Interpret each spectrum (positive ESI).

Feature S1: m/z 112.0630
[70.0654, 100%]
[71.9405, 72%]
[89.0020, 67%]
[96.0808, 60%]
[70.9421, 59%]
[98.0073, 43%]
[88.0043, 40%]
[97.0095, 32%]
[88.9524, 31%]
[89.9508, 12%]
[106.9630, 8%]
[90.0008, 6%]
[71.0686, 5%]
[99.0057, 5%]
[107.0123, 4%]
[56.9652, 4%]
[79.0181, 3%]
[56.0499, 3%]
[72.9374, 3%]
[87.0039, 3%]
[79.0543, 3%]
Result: By mass alone: 70.0654 C4H8N+. Often a marker: 70.0654 (proline immonium); isomers are possible. Formula: undetermined. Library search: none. Retention 0.1 min.

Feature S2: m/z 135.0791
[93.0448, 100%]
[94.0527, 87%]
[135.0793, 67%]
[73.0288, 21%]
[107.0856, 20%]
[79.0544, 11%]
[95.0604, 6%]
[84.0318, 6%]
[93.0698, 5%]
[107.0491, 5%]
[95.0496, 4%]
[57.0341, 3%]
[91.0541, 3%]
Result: By mass alone: 107.0856 C8H11+, 95.0604 C5H7N2+, 93.0698 C7H9+, 93.0448 C5H5N2+, 79.0544 C6H7+. Formula: undetermined. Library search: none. Retention 0.1 min.

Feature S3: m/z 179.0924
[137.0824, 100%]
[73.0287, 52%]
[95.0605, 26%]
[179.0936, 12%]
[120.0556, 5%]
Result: Ion C8H11N4O+, likely [M+H]+ of C8H10N4O; structure open. A better scan would help confirm this. Confidence 0.85. Retention 0.1 min.
Peak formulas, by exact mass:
- 95.0605: C5H7N2+ (loss of C3H4N2O)
- 120.0556: C6H6N3+ (loss of C2H5NO)
- 137.0824: C6H9N4+ (loss of C2H2O)
- 179.0936: precursor

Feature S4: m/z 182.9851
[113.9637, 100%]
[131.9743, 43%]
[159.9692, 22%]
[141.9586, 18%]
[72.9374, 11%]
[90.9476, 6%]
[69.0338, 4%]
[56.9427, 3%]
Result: Likely inorganic or metal-containing ion. Confidence 0.80. Retention 0.2 min.

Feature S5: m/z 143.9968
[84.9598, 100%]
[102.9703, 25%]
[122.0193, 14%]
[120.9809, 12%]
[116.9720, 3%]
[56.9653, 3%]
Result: Likely inorganic or metal-containing ion. Confidence 0.80. Retention 0.2 min.

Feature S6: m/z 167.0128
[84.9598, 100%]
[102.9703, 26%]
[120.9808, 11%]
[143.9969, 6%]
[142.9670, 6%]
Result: Reads as calcium adduct ion (CaC5H7N2O2+). Confidence 0.86. Retention 0.2 min.

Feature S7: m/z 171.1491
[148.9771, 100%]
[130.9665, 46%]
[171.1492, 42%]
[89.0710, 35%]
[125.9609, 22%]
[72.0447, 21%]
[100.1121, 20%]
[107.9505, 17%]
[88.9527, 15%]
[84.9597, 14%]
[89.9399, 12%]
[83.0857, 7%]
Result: Ion formula probably C9H19N2O+. Some main peaks are unassigned, so the spectrum may be mixed. Retention 0.2 min.

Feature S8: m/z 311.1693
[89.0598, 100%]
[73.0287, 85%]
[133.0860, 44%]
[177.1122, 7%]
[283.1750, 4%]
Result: Likely O=COCCOCCOCCOCCOCCOCCO (C13H26O8, [M+H]+). Class: Carboxylic acids and derivatives. Confidence 0.71. Retention 0.1 min.
Ranked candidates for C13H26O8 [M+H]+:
- O=COCCOCCOCCOCCOCCOCCO: 71%
- O=C(O)CCOCCOCCOCCOCCOCCO: 3%
- other: 26%
Peak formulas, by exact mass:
- 73.0287: C3H5O2+
- 89.0598: C4H9O2+
- 133.0860: C6H13O3+
- 177.1122: C8H17O4+

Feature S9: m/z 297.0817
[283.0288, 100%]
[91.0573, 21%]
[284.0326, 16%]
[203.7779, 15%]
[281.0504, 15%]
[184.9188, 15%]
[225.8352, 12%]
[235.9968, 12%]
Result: Likely siloxane background ion. A better scan would help confirm this. Confidence 0.93. Retention 0.1 min.

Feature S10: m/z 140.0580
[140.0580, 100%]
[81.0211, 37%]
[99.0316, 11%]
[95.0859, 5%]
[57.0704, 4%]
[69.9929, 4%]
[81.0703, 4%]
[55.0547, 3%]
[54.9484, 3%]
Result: Formula: undetermined. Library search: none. Retention 0.1 min.

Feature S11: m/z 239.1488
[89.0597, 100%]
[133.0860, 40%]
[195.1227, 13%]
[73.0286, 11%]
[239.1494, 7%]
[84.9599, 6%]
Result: Likely pentaethylene glycol, OCCOCCOCCOCCOCCO (C10H22O6, [M+H]+). Class: Organooxygen compounds. Confidence 0.87. Retention 0.2 min.
Ranked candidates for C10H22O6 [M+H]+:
- pentaethylene glycol, OCCOCCOCCOCCOCCO: 87%
- other: 13%
Peak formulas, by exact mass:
- 73.0286: C3H5O2+
- 89.0597: C4H9O2+
- 133.0860: C6H13O3+
- 195.1227: C8H19O5+ (loss of C2H4O)
- 239.1494: precursor

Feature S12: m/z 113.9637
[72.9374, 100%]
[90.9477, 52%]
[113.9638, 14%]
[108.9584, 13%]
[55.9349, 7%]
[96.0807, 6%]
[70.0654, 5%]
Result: Reads as iron adduct ion (FeC2H4NO+). Confidence 0.97. Retention 0.2 min.

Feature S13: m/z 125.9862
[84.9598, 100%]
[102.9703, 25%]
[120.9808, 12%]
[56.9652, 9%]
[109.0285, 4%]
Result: Reads as calcium adduct ion (CaC3H4NO2+). Confidence 0.65. Retention 0.2 min.

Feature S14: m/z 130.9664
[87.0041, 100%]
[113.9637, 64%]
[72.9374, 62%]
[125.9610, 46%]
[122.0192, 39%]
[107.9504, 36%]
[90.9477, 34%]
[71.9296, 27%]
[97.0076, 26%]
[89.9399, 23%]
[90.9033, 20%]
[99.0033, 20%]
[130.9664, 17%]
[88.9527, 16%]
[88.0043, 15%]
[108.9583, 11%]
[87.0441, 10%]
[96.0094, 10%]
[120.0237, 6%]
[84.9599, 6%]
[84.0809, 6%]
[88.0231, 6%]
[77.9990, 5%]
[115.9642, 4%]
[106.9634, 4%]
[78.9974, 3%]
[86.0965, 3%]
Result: Reads as iron adduct ion (FeC2H5NO2+). Confidence 0.97. Retention 0.2 min.

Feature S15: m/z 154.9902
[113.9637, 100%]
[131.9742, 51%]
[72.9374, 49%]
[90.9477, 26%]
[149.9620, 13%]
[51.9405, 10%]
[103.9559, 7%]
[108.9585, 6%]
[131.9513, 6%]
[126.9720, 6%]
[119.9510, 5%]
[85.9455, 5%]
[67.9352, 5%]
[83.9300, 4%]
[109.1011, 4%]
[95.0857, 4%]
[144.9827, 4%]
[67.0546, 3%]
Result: Likely inorganic or metal-containing ion. Confidence 0.80. Retention 0.2 min.

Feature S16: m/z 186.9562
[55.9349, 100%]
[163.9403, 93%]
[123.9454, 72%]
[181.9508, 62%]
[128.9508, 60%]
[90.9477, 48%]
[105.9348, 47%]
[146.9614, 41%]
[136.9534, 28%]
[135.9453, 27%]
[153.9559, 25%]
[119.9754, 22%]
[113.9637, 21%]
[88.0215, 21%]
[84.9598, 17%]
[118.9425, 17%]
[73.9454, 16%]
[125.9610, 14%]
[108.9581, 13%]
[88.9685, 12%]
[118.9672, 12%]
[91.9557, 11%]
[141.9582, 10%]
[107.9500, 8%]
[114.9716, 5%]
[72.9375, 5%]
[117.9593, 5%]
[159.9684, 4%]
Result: Likely inorganic or metal-containing ion. Confidence 0.80. Retention 0.2 min.

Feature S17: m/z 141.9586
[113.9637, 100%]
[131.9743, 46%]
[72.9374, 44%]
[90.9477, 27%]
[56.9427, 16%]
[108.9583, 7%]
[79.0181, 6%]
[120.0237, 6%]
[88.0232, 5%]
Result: Likely inorganic or metal-containing ion. Confidence 0.80. Retention 0.2 min.

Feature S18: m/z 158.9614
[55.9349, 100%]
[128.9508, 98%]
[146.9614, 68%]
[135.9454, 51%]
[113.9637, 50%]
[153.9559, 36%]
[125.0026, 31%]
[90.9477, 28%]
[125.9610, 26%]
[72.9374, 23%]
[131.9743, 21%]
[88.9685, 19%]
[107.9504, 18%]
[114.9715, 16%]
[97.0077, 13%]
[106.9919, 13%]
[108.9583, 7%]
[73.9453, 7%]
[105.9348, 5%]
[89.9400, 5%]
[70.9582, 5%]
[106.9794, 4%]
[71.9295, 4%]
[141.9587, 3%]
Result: Likely inorganic or metal-containing ion. Confidence 0.80. Retention 0.2 min.

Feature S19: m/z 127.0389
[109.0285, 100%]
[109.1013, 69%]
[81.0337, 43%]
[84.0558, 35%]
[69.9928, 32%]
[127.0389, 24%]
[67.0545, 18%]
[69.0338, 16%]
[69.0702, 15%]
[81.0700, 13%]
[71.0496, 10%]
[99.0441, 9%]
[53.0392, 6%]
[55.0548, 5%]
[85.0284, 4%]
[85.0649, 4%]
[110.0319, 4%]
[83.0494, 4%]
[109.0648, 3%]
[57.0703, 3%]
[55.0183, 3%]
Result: Ion formula probably C6H7O3+. Confidence 0.90. Retention 0.1 min.
Peak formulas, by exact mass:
- 53.0392: C4H5+ (loss of C2H2O3)
- 55.0548: C4H7+ (loss of C2O3)
- 69.0338: C4H5O+ (loss of C2H2O2)
- 71.0496: C4H7O+ (loss of C2O2)
- 81.0337: C5H5O+ (loss of CH2O2)
- 85.0284: C4H5O2+ (loss of C2H2O)
- 99.0441: C5H7O2+ (loss of CO)
- 109.0285: C6H5O2+ (loss of H2O)
- 127.0389: precursor

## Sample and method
Instrument: Q Exactive
Method: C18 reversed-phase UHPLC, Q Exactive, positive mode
Run type: blank
Data set: EMP 500 Metabolomics
